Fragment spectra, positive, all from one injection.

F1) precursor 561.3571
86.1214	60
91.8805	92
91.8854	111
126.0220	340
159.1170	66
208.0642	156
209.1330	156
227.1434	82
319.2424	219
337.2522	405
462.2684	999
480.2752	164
Likely formula C28H49NO7S ([M+NH4]+, ion C28H53N2O7S+). Class: Steroids and steroid derivatives. Retention time: 2.7 min.
Ranked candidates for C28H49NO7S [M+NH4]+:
CCOC1CCC2(C)C(C1)CC(O)C1C2CC(O)C2(C)C(C(C)CCC(=O)NCCS(=O)(=O)O)CCC12 (in silico), p=7%
CCOC1CC2CC(O)CCC2(C)C2CC(O)C3(C)C(C(C)CCC(=O)NCCS(=O)(=O)O)CCC3C12 (in silico), p=6%
none of these, p=87%
Peak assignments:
462.2684 C26H40NO4S+ loss of C2H13NO3
337.2522 C16H37N2O3S+
319.2424 C16H35N2O2S+
227.1434 C16H19O+
208.0642 C7H14NO4S+
159.1170 C12H15+
126.0220 C2H8NO3S+

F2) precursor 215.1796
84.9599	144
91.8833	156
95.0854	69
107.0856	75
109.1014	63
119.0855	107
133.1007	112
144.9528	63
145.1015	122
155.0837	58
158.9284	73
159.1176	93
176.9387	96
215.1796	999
The ion is C16H23+. This scan alone may not settle the call. Retention time: 3.9 min.
Peak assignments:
215.1796 C16H23+ precursor
159.1176 C12H15+ loss of C4H8
145.1015 C11H13+ loss of C5H10
133.1007 C10H13+ loss of C6H10
119.0855 C9H11+ loss of C7H12
109.1014 C8H13+
107.0856 C8H11+
95.0854 C7H11+

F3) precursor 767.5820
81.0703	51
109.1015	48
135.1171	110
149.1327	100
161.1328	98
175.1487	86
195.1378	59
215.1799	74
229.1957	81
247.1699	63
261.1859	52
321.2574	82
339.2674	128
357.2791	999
[M+H]+ of C48H78O7; a weak lead is CC(CCC(=O)OC1CCC2(C)C(CCC3C2CC(O)C2(C)C(C(C)CCC(=O)O)CCC32)C1)C1CCC2C3CCC4CC(O)CCC4(C)C3CC(O)C12C or something close to it. Class: Steroids and steroid derivatives. Retention time: 4.6 min.
Peak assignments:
357.2791 C24H37O2+
339.2674 C24H35O+
321.2574 C24H33+
261.1859 C17H25O2+
247.1699 C16H23O2+
229.1957 C17H25+
215.1799 C16H23+
195.1378 C12H19O2+
175.1487 C13H19+
161.1328 C12H17+
149.1327 C11H17+
135.1171 C10H15+
109.1015 C8H13+
81.0703 C6H9+

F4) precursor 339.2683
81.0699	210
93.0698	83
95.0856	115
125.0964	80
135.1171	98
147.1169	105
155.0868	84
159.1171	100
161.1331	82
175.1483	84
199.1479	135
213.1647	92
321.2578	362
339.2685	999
Ion formula probably C24H35O+. Retention time: 2.6 min.
Peak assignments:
339.2685 C24H35O+ precursor
321.2578 C24H33+ loss of H2O
213.1647 C16H21+
199.1479 C15H19+
175.1483 C13H19+
161.1331 C12H17+
159.1171 C12H15+
147.1169 C11H15+
135.1171 C10H15+
125.0964 C8H13O+
95.0856 C7H11+
93.0698 C7H9+
81.0699 C6H9+

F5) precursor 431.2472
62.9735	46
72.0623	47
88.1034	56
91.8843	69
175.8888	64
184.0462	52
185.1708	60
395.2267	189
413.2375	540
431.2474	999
Precursor loses H2O to 413.2375, 2 H2O to 395.2267. Retention time: 4.5 min.

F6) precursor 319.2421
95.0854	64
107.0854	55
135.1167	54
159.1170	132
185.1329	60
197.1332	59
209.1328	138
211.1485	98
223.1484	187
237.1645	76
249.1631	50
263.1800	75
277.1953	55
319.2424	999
Ion formula probably C24H31+. Retention time: 3.5 min.
Peak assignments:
319.2424 C24H31+ precursor
277.1953 C21H25+ loss of C3H6
263.1800 C20H23+ loss of C4H8
249.1631 C19H21+ loss of C5H10
237.1645 C18H21+ loss of C6H10
223.1484 C17H19+ loss of C7H12
211.1485 C16H19+
209.1328 C16H17+
197.1332 C15H17+
185.1329 C14H17+
159.1170 C12H15+
135.1167 C10H15+
107.0854 C8H11+
95.0854 C7H11+

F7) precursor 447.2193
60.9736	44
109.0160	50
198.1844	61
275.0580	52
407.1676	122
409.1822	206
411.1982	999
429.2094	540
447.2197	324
Tentative formulas, best first: C23H29F2N4O3+ 0.11. Precursor loses H2O to 429.2094, 2 H2O to 411.1982. Retention time: 4.5 min.

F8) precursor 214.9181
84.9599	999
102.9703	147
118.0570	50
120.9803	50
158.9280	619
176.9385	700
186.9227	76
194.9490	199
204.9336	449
Likely inorganic or metal-containing ion. Retention time: 2.0 min.

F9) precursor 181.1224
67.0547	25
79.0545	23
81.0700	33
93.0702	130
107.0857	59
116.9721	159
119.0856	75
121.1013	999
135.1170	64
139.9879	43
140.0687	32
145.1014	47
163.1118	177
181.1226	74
Likely formula C11H16O2 ([M+H]+, ion C11H17O2+). Retention time: 4.5 min.
Peak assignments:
181.1226 C11H17O2+ precursor
163.1118 C11H15O+ loss of H2O
145.1014 C11H13+ loss of 2 H2O
135.1170 C10H15+ loss of CH2O2
121.1013 C9H13+ loss of C2H4O2
119.0856 C9H11+ loss of C2H6O2
107.0857 C8H11+ loss of C3H6O2
93.0702 C7H9+ loss of C4H8O2

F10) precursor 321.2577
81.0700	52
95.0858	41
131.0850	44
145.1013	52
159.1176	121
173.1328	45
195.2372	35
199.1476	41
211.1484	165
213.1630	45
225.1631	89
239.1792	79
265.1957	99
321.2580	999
Ion formula probably C24H33+. Possibly formed in the source. Retention time: 3.2 min.
Peak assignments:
321.2580 C24H33+ precursor
265.1957 C20H25+ loss of C4H8
239.1792 C18H23+ loss of C6H10
225.1631 C17H21+ loss of C7H12
213.1630 C16H21+
211.1484 C16H19+
199.1476 C15H19+
173.1328 C13H17+
159.1176 C12H15+
145.1013 C11H13+
131.0850 C10H11+
95.0858 C7H11+
81.0700 C6H9+

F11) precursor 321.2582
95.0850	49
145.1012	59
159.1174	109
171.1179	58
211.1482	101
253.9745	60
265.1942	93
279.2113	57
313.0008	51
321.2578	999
Ion formula probably C24H33+. Retention time: 4.5 min.
Peak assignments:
321.2578 C24H33+ precursor
279.2113 C21H27+ loss of C3H6
265.1942 C20H25+ loss of C4H8
211.1482 C16H19+
171.1179 C13H15+
159.1174 C12H15+
145.1012 C11H13+
95.0850 C7H11+

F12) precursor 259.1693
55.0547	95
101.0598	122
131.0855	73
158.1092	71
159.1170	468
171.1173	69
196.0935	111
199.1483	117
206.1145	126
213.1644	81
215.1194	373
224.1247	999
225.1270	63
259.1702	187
The ion is C17H23O2+. Much of the strong signal is not assigned to this ion. Retention time: 3.6 min.

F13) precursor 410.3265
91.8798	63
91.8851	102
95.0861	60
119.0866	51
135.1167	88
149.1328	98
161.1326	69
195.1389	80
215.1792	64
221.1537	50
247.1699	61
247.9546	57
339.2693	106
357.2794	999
Likely formula C24H40O4 ([M+NH4]+, ion C24H44NO4+). Retention time: 4.7 min.
Ranked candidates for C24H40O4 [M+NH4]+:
Hyodeoxycholic acid, CC(CCC(=O)O)C1CCC2C3CC(O)C4CC(O)CCC4(C)C3CCC12C, p=30%
CC(CCC(=O)O)C1CCC2C3CCC4CCC(O)C(O)C4(C)C3CCC12C, p=3%
Deoxycholic acid, CC(CCC(=O)O)C1CCC2C3CCC4CC(O)CCC4(C)C3CC(O)C12C, p=3%
CC(CC(=O)O)C1CCC2C3CC(O)CC4CC(O)CCC4(C)C3CCC12C, p=3%
none of these, p=61%
Peak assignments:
357.2794 C24H37O2+ loss of 2 H2O + NH3
339.2693 C24H35O+ loss of H9NO3
221.1537 C14H21O2+
215.1792 C16H23+
195.1389 C12H19O2+
161.1326 C12H17+
149.1328 C11H17+
135.1167 C10H15+
119.0866 C9H11+
95.0861 C7H11+

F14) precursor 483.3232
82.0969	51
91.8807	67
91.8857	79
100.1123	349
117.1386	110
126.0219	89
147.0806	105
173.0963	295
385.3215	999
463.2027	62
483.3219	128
Tentative formulas, best first: C29H43N2O4+ 0.22. By mass alone: 117.1386 C6H17N2+, 100.1123 C6H14N+. Retention time: 3.5 min.

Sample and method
Acquired on: Q Exactive
Study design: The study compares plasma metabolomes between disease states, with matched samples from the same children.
Extract: methanol-water 1:1
Run type: standard
Method: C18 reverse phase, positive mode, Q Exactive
Material: standard mix of compounds
Study: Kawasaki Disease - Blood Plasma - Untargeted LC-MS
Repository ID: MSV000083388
